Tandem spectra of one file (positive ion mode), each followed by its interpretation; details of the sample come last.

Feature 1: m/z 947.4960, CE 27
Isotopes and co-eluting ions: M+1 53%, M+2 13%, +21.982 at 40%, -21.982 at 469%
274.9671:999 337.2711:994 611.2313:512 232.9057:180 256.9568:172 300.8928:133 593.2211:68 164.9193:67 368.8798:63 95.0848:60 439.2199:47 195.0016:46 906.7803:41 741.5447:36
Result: [M+Na]+ of C45H82O15P2; a weak lead is CCCCCC=CCC=CCCCCCCCC(=O)OCC(O)COP(=O)(O)OCC(O)COP(=O)(O)OCC(O)COC(=O)CCCCCCCC=CCC=CCCCCC or something close to it. Confidence 0.65. RT 8.1 min.
Chance of each structure for C45H82O15P2 [M+Na]+: CCCCCC=CCC=CCCCCCCCC(=O)OCC(O)COP(=O)(O)OCC(O)COP(=O)(O)OCC(O)COC(=O)CCCCCCCC=CCC=CCCCCC 0.65; other 0.35
Peaks: 95.0848 = C7H11+; 195.0016 = C3H9NaO6P+; 256.9568 = C3H8NaO8P2+

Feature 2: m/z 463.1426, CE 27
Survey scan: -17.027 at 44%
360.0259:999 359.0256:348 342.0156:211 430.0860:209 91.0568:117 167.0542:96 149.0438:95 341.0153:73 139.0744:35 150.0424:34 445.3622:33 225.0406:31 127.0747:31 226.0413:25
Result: Likely siloxane background ion. This scan alone may not settle the call. Confidence 0.93. RT 8.2 min.

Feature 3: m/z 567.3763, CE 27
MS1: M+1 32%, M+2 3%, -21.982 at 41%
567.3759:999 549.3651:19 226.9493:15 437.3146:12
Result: Ion C29H56N2NaO5S+, likely [M+Na]+ of C29H56N2O5S; structure open. Another ion of the same compound would help confirm this. Confidence 0.88. RT 8.0 min.
Peaks: 549.3651 = C29H54N2NaO4S+; 567.3759 = C29H56N2NaO5S+ precursor

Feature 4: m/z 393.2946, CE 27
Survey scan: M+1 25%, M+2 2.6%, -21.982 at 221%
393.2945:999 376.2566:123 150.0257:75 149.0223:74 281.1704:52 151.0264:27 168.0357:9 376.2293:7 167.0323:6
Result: Composition C22H42NaO4+; not identified further. RT 7.9 min.

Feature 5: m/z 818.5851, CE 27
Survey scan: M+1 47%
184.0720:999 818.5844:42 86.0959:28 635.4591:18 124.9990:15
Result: Probably PC 36:2;O2, C44H84NO10P, as [M+H]+. Confidence 0.82. RT 8.0 min.
Peaks: 184.0720 = C5H15NO4P+; 818.5844 = C44H85NO10P+ precursor

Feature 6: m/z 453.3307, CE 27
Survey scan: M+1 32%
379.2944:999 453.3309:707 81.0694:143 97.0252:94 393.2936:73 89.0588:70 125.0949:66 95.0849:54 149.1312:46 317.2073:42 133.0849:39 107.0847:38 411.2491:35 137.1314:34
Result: Ion C28H46NaO3+, likely [M+Na]+ of C28H46O3; structure open. Another ion of the same compound would help confirm this. Confidence 0.80. RT 7.9 min.
Peaks: 81.0694 = C6H9+; 95.0849 = C7H11+; 97.0252 = C3H6NaO2+; 125.0949 = C8H13O+; 149.1312 = C11H17+; 453.3309 = C28H46NaO3+ precursor

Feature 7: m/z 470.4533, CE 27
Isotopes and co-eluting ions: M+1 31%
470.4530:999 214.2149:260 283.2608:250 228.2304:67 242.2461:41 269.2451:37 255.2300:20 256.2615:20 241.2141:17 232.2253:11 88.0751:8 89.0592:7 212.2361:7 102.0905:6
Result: A weak lead: Cer 29:0;O2, C29H59NO3, [M+H]+. This scan alone may not settle the call. Confidence 0.51. RT 7.9 min.
Peaks: 214.2149 = C13H28NO+; 228.2304 = C14H30NO+; 232.2253 = C13H30NO2+; 241.2141 = C15H29O2+; 242.2461 = C15H32NO+; 255.2300 = C16H31O2+; 256.2615 = C16H34NO+; 269.2451 = C17H33O2+; 283.2608 = C18H35O2+; 470.4530 = C29H60NO3+ precursor

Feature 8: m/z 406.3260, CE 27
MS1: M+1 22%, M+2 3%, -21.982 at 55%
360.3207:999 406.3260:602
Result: Tentative composition C23H45NNaO3+. This scan alone may not settle the call. Confidence 0.84. RT 8.2 min.
Chance of each structure for C23H45NO3 [M+Na]+: Serinolamide A, CCCCCCCCCCCCCC=CCCC(=O)N(C)C(CO)COC 0.11; 11-(dodecanoylamino)undecanoic acid, CCCCCCCCCCCC(=O)NCCCCCCCCCCC(=O)O 0.03; other 0.86
Peaks: 360.3207 = C22H43NNaO+; 406.3260 = C23H45NNaO3+ precursor

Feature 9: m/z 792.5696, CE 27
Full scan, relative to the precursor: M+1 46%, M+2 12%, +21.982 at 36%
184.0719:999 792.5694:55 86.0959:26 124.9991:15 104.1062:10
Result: Ion C42H83NO10P+, likely [M+H]+ of C42H82NO10P; structure open. Likely class: Glycerophospholipids. Confidence 0.81. RT 7.9 min.
Peaks: 184.0719 = C5H15NO4P+; 792.5694 = C42H83NO10P+ precursor

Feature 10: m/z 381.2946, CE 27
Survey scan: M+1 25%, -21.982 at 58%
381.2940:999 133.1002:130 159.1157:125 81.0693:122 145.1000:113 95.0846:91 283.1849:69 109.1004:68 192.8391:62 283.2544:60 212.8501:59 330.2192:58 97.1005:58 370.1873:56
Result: A weak lead: MG 18:0, C21H42O4, [M+Na]+. Another ion of the same compound would help confirm this. Confidence 0.56. RT 8.0 min.
Peaks: 81.0693 = C6H9+; 95.0846 = C7H11+; 97.1005 = C7H13+; 109.1004 = C8H13+; 133.1002 = C10H13+; 145.1000 = C11H13+; 159.1157 = C12H15+; 283.1849 = C14H28NaO4+; 381.2940 = C21H42NaO4+ precursor

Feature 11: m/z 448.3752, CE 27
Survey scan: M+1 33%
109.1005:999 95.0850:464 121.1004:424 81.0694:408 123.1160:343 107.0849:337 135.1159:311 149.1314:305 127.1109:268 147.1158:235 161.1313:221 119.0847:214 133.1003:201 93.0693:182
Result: Ion C28H50NO3+, likely [M+NH4]+ of C28H46O3; structure open. Confidence 0.88. RT 7.8 min.
Peaks: 81.0694 = C6H9+; 93.0693 = C7H9+; 95.0850 = C7H11+; 107.0849 = C8H11+; 109.1005 = C8H13+; 119.0847 = C9H11+; 121.1004 = C9H13+; 123.1160 = C9H15+; 127.1109 = C8H15O+; 133.1003 = C10H13+; 135.1159 = C10H15+; 147.1158 = C11H15+; 149.1314 = C11H17+; 161.1313 = C12H17+

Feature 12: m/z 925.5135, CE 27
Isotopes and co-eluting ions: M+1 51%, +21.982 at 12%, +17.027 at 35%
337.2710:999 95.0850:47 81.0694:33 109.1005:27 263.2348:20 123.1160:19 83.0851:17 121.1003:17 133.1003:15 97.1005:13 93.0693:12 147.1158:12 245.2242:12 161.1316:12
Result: [M+H]+ of C45H82O15P2; probably DLCL 36:4, CCCCCC=CC=CCCCCCCCCC(=O)OCC(O)COP(=O)(O)OCC(O)COP(=O)(O)OCC(O)COC(=O)CCCCCCCCC=CC=CCCCCC or a near isomer. Likely class: Glycerophospholipids. Confidence 0.74. RT 7.8 min.
Chance of each structure for C45H82O15P2 [M+H]+: DLCL 36:4, CCCCCC=CC=CCCCCCCCCC(=O)OCC(O)COP(=O)(O)OCC(O)COP(=O)(O)OCC(O)COC(=O)CCCCCCCCC=CC=CCCCCC 0.40; other 0.60
Peaks: 95.0850 = C7H11+; 337.2710 = C21H37O3+

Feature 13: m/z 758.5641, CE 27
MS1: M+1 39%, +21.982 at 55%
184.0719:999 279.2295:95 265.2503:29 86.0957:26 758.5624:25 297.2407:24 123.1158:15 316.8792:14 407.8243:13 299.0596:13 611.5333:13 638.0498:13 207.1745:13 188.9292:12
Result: Probably PC 34:2, C42H80NO8P, as [M+H]+. Confidence 0.73. RT 8.1 min.
Peaks: 184.0719 = C5H15NO4P+; 279.2295 = C18H31O2+; 758.5624 = C42H81NO8P+ precursor

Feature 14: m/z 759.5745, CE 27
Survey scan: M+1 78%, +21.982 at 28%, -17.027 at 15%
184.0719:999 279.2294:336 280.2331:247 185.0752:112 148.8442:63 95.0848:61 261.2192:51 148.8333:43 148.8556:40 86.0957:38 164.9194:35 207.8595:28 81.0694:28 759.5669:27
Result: Composition C42H81NO8P+; not identified further. Likely class: Glycerophospholipids. The selected precursor is its M+1 isotope peak. Confidence 0.97. RT 8.3 min.

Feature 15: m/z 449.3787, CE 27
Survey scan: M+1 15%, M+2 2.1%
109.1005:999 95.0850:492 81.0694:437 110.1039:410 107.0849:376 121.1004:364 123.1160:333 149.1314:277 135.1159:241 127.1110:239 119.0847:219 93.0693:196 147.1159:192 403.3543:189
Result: Tentative composition C28H50NO3+. The selected precursor is its M+1 isotope peak. Confidence 0.82. RT 7.9 min.

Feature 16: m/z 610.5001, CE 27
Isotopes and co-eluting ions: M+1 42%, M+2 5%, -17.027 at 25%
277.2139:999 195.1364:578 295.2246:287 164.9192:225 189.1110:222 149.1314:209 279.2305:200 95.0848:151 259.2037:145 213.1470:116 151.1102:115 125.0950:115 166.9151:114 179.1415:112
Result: Ion C36H68NO6+, likely [M+NH4]+ of C36H64O6; structure open. Confidence 0.72. RT 8.0 min.
Peaks: 95.0848 = C7H11+; 125.0950 = C8H13O+; 149.1314 = C11H17+; 151.1102 = C10H15O+; 179.1415 = C12H19O+; 189.1110 = C9H17O4+; 195.1364 = C12H19O2+; 213.1470 = C12H21O3+; 259.2037 = C18H27O+; 277.2139 = C18H29O2+; 279.2305 = C18H31O2+; 295.2246 = C18H31O3+

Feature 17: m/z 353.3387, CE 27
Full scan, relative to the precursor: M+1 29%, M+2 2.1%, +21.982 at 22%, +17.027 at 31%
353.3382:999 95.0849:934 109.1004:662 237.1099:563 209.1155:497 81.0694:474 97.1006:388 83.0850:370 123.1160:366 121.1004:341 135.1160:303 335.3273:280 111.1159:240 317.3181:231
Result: Ion C23H45O2+, likely [M+H]+ of C23H44O2; structure open. Confidence 0.77. RT 8.1 min.
Chance of each structure for C23H44O2 [M+H]+: tricosane-2,21-dione, CCC(=O)CCCCCCCCCCCCCCCCCCC(C)=O 0.11; other 0.89
Peaks: 81.0694 = C6H9+; 83.0850 = C6H11+; 95.0849 = C7H11+; 97.1006 = C7H13+; 109.1004 = C8H13+; 111.1159 = C8H15+; 121.1004 = C9H13+; 123.1160 = C9H15+; 135.1160 = C10H15+; 317.3181 = C23H41+; 335.3273 = C23H43O+; 353.3382 = C23H45O2+ precursor

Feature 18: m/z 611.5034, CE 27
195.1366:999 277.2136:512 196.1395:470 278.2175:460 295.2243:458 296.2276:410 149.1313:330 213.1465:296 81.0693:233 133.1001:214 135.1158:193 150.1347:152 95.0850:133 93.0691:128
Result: Small ions: 149.1313 C11H17+, 135.1158 C10H15+, 133.1001 C10H13+, 95.0850 C7H11+, 93.0691 C7H9+, 81.0693 C6H9+. RT 8.3 min.

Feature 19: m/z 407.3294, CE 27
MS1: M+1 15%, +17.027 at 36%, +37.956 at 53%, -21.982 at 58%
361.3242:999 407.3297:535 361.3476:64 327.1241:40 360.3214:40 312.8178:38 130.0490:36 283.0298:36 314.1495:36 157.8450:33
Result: Tentative composition C23H45NNaO3+. The selected precursor is its M+1 isotope peak. RT 8.3 min.

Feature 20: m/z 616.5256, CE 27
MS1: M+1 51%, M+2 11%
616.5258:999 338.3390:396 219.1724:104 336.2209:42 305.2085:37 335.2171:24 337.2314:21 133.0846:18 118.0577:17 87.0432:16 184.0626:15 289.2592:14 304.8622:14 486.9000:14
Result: Tentative composition C39H70NO4+. Confidence 0.65. RT 7.9 min.
Chance of each structure for C39H69NO4 [M+H]+: CCCCCCCCCCCCCCCCCCCC(=O)NCCOC(=O)CCc1cc(C(C)(C)C)c(O)c(C(C)(C)C)c1 (in silico) 0.10; other 0.90
Peaks: 219.1724 = C15H23O+; 305.2085 = C19H29O3+; 335.2171 = C20H31O4+; 338.3390 = C22H44NO+; 616.5258 = C39H70NO4+ precursor

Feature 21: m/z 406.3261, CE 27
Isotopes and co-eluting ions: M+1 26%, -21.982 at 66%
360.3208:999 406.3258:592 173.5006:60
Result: Composition C23H45NNaO3+; not identified further. This scan alone may not settle the call. Confidence 0.90. RT 8.1 min.
Chance of each structure for C23H45NO3 [M+Na]+: Serinolamide A, CCCCCCCCCCCCCC=CCCC(=O)N(C)C(CO)COC 0.19; 11-(dodecanoylamino)undecanoic acid, CCCCCCCCCCCC(=O)NCCCCCCCCCCC(=O)O 0.03; other 0.78
Peaks: 360.3208 = C22H43NNaO+; 406.3258 = C23H45NNaO3+ precursor

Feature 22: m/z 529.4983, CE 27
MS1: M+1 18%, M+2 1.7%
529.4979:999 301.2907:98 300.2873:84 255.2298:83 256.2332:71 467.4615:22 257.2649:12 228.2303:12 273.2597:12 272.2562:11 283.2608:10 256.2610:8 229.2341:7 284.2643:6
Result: Tentative composition C32H66NO4+. The selected precursor is its M+1 isotope peak. RT 8.2 min.

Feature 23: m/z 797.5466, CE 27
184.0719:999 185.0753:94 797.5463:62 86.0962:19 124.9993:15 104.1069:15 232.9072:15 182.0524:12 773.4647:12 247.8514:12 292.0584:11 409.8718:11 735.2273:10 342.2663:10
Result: A weak lead: PC 36:5;O, C44H78NO9P, [M+H]+. The selected precursor is its M+1 isotope peak. Confidence 0.56. RT 7.9 min.

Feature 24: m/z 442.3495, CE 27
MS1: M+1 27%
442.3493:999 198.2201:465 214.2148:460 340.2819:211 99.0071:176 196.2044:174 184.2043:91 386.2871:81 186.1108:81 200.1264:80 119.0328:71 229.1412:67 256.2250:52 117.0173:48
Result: Tentative composition C25H48NO5+. Confidence 0.62. RT 8.2 min.
Peaks: 99.0071 = C4H3O3+; 117.0173 = C4H5O4+; 119.0328 = C4H7O4+; 184.2043 = C12H26N+; 186.1108 = C9H16NO3+; 196.2044 = C13H26N+; 198.2201 = C13H28N+; 200.1264 = C10H18NO3+; 214.2148 = C13H28NO+; 229.1412 = C12H21O4+; 256.2250 = C15H30NO2+; 340.2819 = C20H38NO3+; 386.2871 = C21H40NO5+; 442.3493 = C25H48NO5+ precursor

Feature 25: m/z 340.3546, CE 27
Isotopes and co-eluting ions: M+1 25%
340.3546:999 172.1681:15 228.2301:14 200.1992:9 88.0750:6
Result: [M+H]+ of C22H45NO; a weak lead is N-octyltetradecanamide, CCCCCCCCCCCCCC(=O)NCCCCCCCC or something close to it. Confidence 0.51. RT 8.3 min.
Chance of each structure for C22H45NO [M+H]+: N-octyltetradecanamide, CCCCCCCCCCCCCC(=O)NCCCCCCCC 0.41; N-decyldodecanamide, CCCCCCCCCCCC(=O)NCCCCCCCCCC 0.04; other 0.55
Peaks: 88.0750 = C4H10NO+; 172.1681 = C10H22NO+; 200.1992 = C12H26NO+; 228.2301 = C14H30NO+; 340.3546 = C22H46NO+ precursor

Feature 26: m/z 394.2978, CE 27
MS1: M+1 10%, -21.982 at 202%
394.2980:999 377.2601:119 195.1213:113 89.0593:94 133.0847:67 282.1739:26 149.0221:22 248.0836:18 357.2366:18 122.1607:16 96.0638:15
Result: Tentative composition C22H42NaO4+. The selected precursor is its M+1 isotope peak. RT 7.9 min.

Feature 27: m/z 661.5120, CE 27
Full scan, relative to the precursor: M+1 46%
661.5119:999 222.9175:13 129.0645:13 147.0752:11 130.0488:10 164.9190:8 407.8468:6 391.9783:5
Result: Ion C39H69N2O6+, likely [M+H]+ of C39H68N2O6; structure open. This scan alone may not settle the call. Confidence 0.84. RT 7.8 min.
Chance of each structure for C39H68N2O6 [M+H]+: CCC=CCC=CCC=CC(CCCCCCC(=O)NC(CCC(N)=O)C(=O)O)OC(=O)CCCCCCCCCCCCCCC (in silico) 0.06; CCCCCCCCCCCCCCCC(=O)OC(C)C=CCC=CCC=CCCCCCCCC(=O)NC(CCC(N)=O)C(=O)O (in silico) 0.04; CCC=CCC=CC(C=CCCCCCCCC(=O)NC(CCC(N)=O)C(=O)O)OC(=O)CCCCCCCCCCCCCCC (in silico) 0.03; other 0.87
Peaks: 129.0645 = C5H9N2O2+; 130.0488 = C5H8NO3+; 147.0752 = C5H11N2O3+; 661.5119 = C39H69N2O6+ precursor

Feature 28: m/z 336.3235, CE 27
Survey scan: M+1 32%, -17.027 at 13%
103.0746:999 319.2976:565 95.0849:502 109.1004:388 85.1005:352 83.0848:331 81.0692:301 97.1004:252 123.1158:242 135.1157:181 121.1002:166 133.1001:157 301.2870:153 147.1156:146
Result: Composition C22H42NO+; not identified further. Confidence 0.94. RT 8.1 min.
Peaks: 81.0692 = C6H9+; 83.0848 = C6H11+; 85.1005 = C6H13+; 95.0849 = C7H11+; 97.1004 = C7H13+; 109.1004 = C8H13+; 121.1002 = C9H13+; 123.1158 = C9H15+; 133.1001 = C10H13+; 135.1157 = C10H15+; 147.1156 = C11H15+; 301.2870 = C22H37+; 319.2976 = C22H39O+

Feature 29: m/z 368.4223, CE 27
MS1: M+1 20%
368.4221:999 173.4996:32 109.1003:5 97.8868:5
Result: Tentative composition C25H54N+. This scan alone may not settle the call. RT 8.2 min.

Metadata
Organism or sample type: Helicoverpa armigera
Mass spectrometer: Thermo Fusion Tribrid Orbitrap
Method: positive mode
Treatment: artificial diet (control)
Time: late response (48 h)
Material: whole larvae
Medium: artificial diet
Sample: sample source: Late
Dataset: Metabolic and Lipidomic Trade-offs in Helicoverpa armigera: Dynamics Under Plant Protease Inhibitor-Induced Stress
